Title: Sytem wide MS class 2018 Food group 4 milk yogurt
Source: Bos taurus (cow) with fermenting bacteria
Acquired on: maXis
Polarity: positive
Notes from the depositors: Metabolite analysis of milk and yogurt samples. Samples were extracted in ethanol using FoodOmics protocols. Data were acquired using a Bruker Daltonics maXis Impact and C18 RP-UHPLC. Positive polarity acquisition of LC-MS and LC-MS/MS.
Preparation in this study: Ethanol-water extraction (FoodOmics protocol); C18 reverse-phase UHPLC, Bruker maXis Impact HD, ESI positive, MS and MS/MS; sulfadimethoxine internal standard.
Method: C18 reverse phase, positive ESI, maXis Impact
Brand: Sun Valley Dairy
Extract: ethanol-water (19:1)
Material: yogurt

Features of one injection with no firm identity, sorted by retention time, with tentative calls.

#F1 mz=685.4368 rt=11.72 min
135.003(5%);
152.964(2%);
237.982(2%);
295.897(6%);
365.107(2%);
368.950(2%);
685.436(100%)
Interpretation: Ion formula C42H63NaO4P+; adduct and structure open. This ion alone may not settle the call.

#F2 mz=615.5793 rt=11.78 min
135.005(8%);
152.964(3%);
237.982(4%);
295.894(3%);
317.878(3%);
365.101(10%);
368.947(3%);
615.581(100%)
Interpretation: Ion formula C38H76N2NaO2+; adduct and structure open. This ion alone may not settle the call.

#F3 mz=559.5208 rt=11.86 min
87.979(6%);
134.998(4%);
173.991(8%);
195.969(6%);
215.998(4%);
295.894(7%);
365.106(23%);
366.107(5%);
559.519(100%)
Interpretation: Ion formula probably C34H68N2NaO2+. This ion alone may not settle the call.
